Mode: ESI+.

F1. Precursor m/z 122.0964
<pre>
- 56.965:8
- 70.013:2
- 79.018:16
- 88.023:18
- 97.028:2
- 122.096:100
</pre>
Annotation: Ion formula probably C8H12N+. This spectrum alone may not be enough to confirm it. RT = 437 s

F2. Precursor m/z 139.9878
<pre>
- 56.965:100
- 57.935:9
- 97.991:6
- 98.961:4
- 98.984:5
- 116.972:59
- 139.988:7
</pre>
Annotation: Reads as inorganic or metal-containing ion. (p = 0.80). RT = 437 s

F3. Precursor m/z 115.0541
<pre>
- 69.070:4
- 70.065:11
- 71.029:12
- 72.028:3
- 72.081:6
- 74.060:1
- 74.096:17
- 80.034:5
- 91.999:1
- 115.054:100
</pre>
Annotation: No confident formula. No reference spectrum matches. RT = 400 s

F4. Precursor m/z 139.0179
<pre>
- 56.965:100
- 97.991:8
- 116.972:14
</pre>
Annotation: Reads as inorganic or metal-containing ion. (p = 0.80). RT = 426 s

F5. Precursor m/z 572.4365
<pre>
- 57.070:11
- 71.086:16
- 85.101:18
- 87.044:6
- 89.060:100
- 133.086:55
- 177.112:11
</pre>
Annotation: Assigned ions: 133.086 C6H13O3+, 89.060 C4H9O2+, 85.101 C6H13+. Tentatively CCCCCCCCCCOCCOCCOCCOCCOCCOCCOCCOCCOCCO or a related isomer (C28H58O10, [M+NH4]+). Class: Organooxygen compounds. (p = 0.54). RT = 431 s.
Ranked candidates for C28H58O10 [M+NH4]+: CCCCCCCCCCOCCOCCOCCOCCOCCOCCOCCOCCOCCO, p=0.54 | CC(C)CCCCCCCOCCOCCOCCOCCOCCOCCOCCOCCOCCO, p=0.04 | none of these, p=0.42

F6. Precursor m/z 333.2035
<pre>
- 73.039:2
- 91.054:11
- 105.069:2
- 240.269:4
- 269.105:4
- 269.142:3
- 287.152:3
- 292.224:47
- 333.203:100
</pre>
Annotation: Ion formula probably C18H30NaO4+. This scan alone may not settle the call. RT = 415 s

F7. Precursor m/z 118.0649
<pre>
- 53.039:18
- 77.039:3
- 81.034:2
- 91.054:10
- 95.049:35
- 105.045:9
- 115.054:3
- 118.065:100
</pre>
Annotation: Precursor loses HCN to 91.054. Fragment formulas: 91.054 C7H7+, 77.039 C6H5+, 53.039 C4H5+. Ion formula probably C8H8N+. RT = 399 s

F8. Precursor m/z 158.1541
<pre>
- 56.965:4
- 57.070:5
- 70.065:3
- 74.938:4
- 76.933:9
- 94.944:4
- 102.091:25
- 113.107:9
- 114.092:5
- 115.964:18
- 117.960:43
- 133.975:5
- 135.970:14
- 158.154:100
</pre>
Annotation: Precursor loses C4H8 to 102.091. Ion formula probably C9H20NO+. This spectrum alone may not be enough to confirm it. RT = 425 s

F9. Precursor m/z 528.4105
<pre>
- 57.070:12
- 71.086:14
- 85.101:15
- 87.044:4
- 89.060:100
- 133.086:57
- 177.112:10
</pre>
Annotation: Fragments: 133.086 C6H13O3+, 89.060 C4H9O2+, 85.101 C6H13+. Likely CCCCCCCCCCOCCOCCOCCOCCOCCOCCOCCOCCO or a close isomer (C26H54O9, [M+NH4]+). Class: Organooxygen compounds. (p = 0.71). RT = 432 s.
Ranked candidates for C26H54O9 [M+NH4]+: CCCCCCCCCCOCCOCCOCCOCCOCCOCCOCCOCCO, p=0.71 | none of these, p=0.29

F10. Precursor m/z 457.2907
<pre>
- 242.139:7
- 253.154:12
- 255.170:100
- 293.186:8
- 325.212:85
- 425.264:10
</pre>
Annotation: C23H41N2O7+; most likely C23H40N2O7 as [M+H]+. No structure assigned. (p = 0.85). RT = 424 s

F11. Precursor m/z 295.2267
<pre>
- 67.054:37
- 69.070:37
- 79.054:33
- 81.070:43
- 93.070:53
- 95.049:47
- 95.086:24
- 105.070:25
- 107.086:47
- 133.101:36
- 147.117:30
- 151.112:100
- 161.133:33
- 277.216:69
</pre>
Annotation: Precursor loses H2O to 277.216. Assigned ions: 277.216 C18H29O2+, 151.112 C10H15O+, 107.086 C8H11+, 93.070 C7H9+. C18H31O3+; most likely C18H30O3 as [M+H]+. No structure assigned. Class: Fatty Acyls. (p = 0.99). RT = 440 s

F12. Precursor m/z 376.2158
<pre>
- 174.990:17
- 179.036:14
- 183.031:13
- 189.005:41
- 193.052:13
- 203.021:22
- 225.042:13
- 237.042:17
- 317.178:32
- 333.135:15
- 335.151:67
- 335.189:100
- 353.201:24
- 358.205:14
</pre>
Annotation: Probably not a sample metabolite as such: calcium adduct ion, CaC17H37N2O2Cl+. (p = 0.62). RT = 422 s

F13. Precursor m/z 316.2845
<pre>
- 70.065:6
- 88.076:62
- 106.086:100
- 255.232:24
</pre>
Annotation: Assigned ions: 106.086 C4H12NO2+, 88.076 C4H10NO+. C18H38NO3+; most likely C18H37NO3 as [M+H]+. No structure assigned. Class: Fatty Acyls. (p = 1.00). RT = 428 s.
Ranked candidates for C18H37NO3 [M+H]+: N,N-bis(2-hydroxyethyl)tetradecanamide, CCCCCCCCCCCCCC(=O)N(CCO)CCO, p=0.30 | none of these, p=0.70

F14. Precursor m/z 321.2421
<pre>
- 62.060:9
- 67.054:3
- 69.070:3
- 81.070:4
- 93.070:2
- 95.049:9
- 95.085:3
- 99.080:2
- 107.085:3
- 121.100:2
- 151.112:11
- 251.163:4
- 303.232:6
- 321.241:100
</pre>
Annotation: Precursor loses H2O to 303.232. Fragment formulas: 303.232 C20H31O2+, 151.112 C10H15O+, 107.085 C8H11+, 95.085 C7H11+, 95.049 C6H7O+, 81.070 C6H9+. C20H33O3+; most likely C20H32O3 as [M+H]+. No structure assigned. (p = 0.82). RT = 438 s

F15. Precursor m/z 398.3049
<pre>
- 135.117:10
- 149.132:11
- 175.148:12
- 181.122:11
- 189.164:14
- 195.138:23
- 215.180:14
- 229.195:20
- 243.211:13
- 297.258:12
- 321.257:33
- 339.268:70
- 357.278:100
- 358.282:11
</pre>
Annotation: Peaks explained: 357.278 C24H37O2+, 339.268 C24H35O+, 321.257 C24H33+, 229.195 C17H25+, 215.180 C16H23+, 195.138 C12H19O2+. Ion formula probably C26H40NO2+. (p = 0.65). RT = 399 s.
Ranked candidates for C26H43NO4 [M+H-2H2O]+: CC(=O)NC1CC2CC(O)CCC2(C)C2CCC3(C)C(C(C)CCC(=O)O)CCC3C12, p=0.10 | CC(=O)NC1CCC2(C)C(C1)CC(O)C1C2CCC2(C)C(C(C)CCC(=O)O)CCC12 (in silico), p=0.07 | none of these, p=0.83

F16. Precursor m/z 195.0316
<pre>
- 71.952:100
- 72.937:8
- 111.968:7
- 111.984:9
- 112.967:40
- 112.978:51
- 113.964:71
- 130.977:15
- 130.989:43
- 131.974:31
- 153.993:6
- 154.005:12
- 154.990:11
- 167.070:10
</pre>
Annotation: Reads as inorganic or metal-containing ion. (p = 0.80). RT = 417 s

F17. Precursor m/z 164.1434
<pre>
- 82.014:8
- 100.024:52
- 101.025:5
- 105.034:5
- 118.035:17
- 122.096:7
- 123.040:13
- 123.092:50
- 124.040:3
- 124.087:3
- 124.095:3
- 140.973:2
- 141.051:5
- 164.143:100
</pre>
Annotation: Precursor loses C3H6 to 122.096. Ion formula probably C11H18N+. This spectrum alone may not be enough to confirm it. Some main peaks are unassigned, so the spectrum may be mixed. RT = 438 s

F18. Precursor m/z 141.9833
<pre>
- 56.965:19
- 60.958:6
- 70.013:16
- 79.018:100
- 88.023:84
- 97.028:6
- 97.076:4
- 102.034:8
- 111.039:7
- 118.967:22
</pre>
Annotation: Low-mass fragments fit 79.018 C5H3O+. No confident formula. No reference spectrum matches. RT = 406 s

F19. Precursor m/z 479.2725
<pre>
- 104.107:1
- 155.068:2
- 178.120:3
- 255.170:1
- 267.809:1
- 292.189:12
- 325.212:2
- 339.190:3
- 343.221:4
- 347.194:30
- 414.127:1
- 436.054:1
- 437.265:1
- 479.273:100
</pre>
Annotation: Main product ions: 347.194 C17H28N2NaO4+, 292.189 C15H27NNaO3+. C23H40N2NaO7+; most likely C23H40N2O7 as [M+Na]+. No structure assigned. (p = 0.79). RT = 441 s

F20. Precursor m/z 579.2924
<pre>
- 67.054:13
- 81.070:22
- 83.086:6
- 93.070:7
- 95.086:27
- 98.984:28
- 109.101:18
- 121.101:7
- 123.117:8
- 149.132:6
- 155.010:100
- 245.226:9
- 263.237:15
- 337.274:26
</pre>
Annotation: Fragments: 155.010 C3H8O5P+, 98.984 H4O4P+, 95.086 C7H11+. Ion formula probably C27H48O11P+. Class: Glycerophospholipids. (p = 0.81). RT = 429 s

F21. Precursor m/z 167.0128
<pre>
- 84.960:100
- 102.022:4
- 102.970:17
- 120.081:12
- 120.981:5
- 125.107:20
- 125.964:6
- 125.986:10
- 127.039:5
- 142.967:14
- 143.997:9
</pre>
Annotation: Reads as inorganic or metal-containing ion. This scan alone may not settle the call. (p = 0.78). RT = 405 s

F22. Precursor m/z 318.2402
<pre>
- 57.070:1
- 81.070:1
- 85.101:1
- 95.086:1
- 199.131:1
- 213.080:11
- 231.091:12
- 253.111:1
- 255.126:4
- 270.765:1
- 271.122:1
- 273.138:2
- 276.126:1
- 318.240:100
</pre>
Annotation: Composition C18H33NNaO2+; not identified further. This ion alone may not settle the call. RT = 423 s

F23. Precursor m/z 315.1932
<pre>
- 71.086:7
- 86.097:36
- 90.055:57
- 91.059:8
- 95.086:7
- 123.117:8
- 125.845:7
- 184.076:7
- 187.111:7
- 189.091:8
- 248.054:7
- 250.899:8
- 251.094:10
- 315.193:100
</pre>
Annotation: Low-mass fragments fit 123.117 C9H15+, 90.055 C3H8NO2+, 86.097 C5H12N+. No confident formula. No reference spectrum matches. RT = 418 s

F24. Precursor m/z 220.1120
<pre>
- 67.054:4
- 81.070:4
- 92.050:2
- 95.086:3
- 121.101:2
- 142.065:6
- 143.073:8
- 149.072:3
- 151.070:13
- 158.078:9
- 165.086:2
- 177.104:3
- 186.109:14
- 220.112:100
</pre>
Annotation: Precursor loses C6H6 to 142.065. Fragments: 142.065 C10H8N+, 92.050 C6H6N+, 81.070 C6H9+, 67.054 C5H7+. C16H14N+; most likely C16H13N as [M+H]+. No structure assigned. RT = 421 s

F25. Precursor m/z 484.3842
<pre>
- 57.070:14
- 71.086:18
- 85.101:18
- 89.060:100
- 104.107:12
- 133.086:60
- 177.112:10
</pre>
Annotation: Main product ions: 133.086 C6H13O3+, 89.060 C4H9O2+, 85.101 C6H13+. Tentatively CCCCCCCCCCOCCOCCOCCOCCOCCOCCOCCO or a related isomer (C24H50O8, [M+NH4]+). Class: Organooxygen compounds. (p = 0.66). RT = 434 s.
Ranked candidates for C24H50O8 [M+NH4]+: CCCCCCCCCCOCCOCCOCCOCCOCCOCCOCCO, p=0.66 | none of these, p=0.34

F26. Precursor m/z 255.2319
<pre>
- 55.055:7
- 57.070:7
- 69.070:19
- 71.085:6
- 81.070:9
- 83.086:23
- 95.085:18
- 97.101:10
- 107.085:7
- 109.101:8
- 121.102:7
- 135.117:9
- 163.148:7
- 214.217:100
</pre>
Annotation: Peaks explained: 83.086 C6H11+, 69.070 C5H9+. Composition C16H31O2+; not identified further. RT = 424 s

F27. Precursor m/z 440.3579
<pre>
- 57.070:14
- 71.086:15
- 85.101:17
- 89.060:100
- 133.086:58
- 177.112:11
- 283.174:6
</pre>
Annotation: Peaks explained: 133.086 C6H13O3+, 89.060 C4H9O2+, 85.101 C6H13+, 71.086 C5H11+. Tentatively CCCCCCCCCCOCCOCCOCCOCCOCCOCCO or a related isomer (C22H46O7, [M+NH4]+). Class: Organooxygen compounds. (p = 0.63). RT = 434 s.
Ranked candidates for C22H46O7 [M+NH4]+: CCCCCCCCCCOCCOCCOCCOCCOCCOCCO, p=0.63 | CC(C)CCCCCCCOCCOCCOCCOCCOCCOCCO, p=0.06 | none of these, p=0.31

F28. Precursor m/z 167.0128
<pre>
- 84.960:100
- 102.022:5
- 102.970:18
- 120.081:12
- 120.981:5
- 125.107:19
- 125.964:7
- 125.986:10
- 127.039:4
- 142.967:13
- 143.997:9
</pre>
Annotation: Reads as inorganic or metal-containing ion. This scan alone may not settle the call. (p = 0.78). RT = 430 s

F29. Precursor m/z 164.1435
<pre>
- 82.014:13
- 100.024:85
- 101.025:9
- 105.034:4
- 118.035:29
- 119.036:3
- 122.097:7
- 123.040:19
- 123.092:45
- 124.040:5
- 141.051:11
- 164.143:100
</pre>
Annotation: Ion formula probably C11H18N+. This spectrum alone may not be enough to confirm it. Some main peaks are unassigned, so the spectrum may be mixed. RT = 416 s

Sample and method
Organism listed for the study: Mammalia
Instrument: Q Exactive
Preparation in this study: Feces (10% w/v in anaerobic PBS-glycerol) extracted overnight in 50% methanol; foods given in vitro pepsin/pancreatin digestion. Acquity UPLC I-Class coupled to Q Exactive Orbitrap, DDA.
Sample: material: in vitro digested food; method: LC-MS/MS, Q Exactive, DDA; extract: 50% methanol
Data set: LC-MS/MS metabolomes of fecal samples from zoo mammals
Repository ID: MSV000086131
